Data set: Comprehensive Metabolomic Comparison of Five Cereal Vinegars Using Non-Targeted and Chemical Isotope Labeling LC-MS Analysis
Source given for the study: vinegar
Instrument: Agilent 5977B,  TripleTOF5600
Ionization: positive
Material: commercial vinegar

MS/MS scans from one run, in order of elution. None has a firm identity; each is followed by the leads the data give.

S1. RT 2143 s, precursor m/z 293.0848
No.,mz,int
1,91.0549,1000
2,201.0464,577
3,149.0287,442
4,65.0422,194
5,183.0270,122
Candidate ion formulas, none certain: C16H13N4S+ (86% of fragment height). The first would be C16H12N4S as [M+H]+. Assuming C16H13N4S+: peaks explained: 183.0270 C12H7S+, 91.0549 C7H7+.

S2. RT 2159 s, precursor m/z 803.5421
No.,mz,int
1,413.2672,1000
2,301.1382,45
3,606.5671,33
Best ion formula, uncertain: C48H76NaO8+. Class: Steroids and steroid derivatives.

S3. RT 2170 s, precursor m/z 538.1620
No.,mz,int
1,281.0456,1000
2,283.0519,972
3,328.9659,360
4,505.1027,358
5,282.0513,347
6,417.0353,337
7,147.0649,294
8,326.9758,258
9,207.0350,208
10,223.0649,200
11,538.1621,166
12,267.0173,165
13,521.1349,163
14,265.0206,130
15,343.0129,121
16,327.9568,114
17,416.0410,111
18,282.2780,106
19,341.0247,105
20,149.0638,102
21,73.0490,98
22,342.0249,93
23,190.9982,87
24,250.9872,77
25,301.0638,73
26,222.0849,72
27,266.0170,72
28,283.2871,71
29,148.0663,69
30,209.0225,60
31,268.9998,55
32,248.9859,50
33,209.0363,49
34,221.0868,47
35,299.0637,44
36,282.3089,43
Neutral losses: NH3 to 521.1349. Candidate ion formulas, none certain: C22H33N3NaO7S2+ (78% of fragment height).

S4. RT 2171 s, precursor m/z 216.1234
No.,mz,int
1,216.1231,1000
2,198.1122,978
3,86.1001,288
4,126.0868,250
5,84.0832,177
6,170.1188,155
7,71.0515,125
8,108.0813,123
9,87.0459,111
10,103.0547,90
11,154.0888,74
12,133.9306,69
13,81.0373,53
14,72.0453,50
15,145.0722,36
Best ion formula, uncertain: C10H18NO4+.
Annotated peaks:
- m/z 72.0453 C3H6NO+
- m/z 103.0547 C8H7+
- m/z 108.0813 C7H10N+
- m/z 170.1188 C9H16NO2+ (loss of CH2O2)
- m/z 198.1122 C10H16NO3+ (loss of H2O)
- m/z 216.1231 precursor

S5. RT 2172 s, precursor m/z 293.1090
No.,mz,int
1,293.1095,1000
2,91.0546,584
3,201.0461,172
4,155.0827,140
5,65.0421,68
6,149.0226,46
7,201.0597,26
The ion is C19H18OP+.

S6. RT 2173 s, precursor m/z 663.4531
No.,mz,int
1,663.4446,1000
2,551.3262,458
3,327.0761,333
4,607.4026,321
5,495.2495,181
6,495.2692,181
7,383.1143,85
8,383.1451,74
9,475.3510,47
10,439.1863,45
Candidate ion formulas, none certain: C42H64O4P+ (67% of fragment height).

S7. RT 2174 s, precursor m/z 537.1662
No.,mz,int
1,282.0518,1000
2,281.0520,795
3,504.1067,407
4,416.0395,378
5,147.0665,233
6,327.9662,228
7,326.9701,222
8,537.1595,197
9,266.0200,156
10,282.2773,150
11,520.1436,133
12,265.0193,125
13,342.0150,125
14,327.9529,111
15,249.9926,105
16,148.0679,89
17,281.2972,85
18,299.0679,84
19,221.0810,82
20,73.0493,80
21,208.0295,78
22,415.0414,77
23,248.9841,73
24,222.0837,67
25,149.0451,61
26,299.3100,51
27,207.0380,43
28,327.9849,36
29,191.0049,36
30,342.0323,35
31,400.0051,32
Likely siloxane background ion. A better scan would help confirm this.

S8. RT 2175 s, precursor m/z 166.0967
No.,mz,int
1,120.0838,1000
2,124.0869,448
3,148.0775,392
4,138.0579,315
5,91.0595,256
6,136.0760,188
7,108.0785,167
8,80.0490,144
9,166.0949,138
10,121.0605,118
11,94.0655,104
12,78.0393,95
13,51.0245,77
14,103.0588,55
Neutral losses: C2H2O to 124.0869. Small ions: 94.0655 C6H8N+.

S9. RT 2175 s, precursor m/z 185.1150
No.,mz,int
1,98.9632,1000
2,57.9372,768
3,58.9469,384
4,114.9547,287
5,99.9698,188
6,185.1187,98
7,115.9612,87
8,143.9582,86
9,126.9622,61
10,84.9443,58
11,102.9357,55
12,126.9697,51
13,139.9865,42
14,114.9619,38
Likely inorganic or metal-containing ion.

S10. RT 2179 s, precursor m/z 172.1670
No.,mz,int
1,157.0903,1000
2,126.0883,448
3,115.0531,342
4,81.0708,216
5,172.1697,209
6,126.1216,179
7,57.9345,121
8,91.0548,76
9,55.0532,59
Small ions: 55.0532 C4H7+.

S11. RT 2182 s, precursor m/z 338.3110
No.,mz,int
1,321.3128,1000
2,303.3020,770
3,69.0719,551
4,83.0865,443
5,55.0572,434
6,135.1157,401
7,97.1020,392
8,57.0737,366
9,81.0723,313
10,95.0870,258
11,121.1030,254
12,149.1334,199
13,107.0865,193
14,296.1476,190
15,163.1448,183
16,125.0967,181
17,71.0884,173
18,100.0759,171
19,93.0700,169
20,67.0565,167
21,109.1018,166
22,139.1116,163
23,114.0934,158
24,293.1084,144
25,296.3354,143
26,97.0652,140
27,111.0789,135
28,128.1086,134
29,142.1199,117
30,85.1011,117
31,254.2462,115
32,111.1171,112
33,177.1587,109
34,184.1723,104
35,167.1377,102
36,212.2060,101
Small ions: 111.1171 C8H15+, 109.1018 C8H13+, 107.0865 C8H11+, 97.1020 C7H13+, 93.0700 C7H9+, 85.1011 C6H13+, 83.0865 C6H11+.

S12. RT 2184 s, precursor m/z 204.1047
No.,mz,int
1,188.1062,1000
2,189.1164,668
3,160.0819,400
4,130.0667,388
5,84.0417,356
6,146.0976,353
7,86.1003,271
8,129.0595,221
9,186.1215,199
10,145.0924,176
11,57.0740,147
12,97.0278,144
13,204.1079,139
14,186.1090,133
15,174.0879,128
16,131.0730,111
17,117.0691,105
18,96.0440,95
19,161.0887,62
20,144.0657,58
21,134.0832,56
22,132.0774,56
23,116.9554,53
Small ions: 146.0976 C10H12N+.

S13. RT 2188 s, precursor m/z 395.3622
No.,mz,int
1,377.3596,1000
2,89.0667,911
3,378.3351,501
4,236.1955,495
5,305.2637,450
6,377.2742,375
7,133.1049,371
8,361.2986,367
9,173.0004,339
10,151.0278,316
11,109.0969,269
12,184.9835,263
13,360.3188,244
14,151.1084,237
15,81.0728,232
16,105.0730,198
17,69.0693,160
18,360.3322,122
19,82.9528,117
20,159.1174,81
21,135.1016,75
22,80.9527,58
Neutral losses: NH3 to 378.3351. Small ions: 159.1174 C12H15+, 135.1016 C6H15O3+, 69.0693 C5H9+.

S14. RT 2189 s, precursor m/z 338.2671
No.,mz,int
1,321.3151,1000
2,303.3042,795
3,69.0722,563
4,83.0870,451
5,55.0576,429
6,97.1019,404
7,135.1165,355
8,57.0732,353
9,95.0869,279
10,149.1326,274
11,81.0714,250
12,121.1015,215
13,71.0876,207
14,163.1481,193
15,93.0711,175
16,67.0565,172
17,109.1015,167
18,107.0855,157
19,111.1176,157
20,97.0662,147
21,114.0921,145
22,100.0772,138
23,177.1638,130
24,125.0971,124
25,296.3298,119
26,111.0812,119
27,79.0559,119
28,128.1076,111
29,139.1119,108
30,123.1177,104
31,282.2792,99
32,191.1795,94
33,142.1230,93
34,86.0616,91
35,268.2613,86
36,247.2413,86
Small ions: 163.1481 C12H19+, 149.1326 C11H17+, 135.1165 C10H15+, 125.0971 C8H13O+, 123.1177 C9H15+, 121.1015 C9H13+, 114.0921 C6H12NO+, 111.1176 C8H15+, 111.0812 C7H11O+, 109.1015 C8H13+, 107.0855 C8H11+, 97.1019 C7H13+, 93.0711 C7H9+.

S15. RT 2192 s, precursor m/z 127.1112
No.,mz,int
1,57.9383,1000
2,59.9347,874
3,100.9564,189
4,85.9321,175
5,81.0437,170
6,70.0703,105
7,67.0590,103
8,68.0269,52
Best ion formula, uncertain: C8H15O+. Some main peaks are unassigned, so the spectrum may be mixed.

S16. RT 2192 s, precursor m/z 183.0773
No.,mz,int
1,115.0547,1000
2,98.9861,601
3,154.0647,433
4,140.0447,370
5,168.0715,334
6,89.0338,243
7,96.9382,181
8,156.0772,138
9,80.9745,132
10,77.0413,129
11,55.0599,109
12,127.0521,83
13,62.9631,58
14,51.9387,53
Small ions: 115.0547 C9H7+.
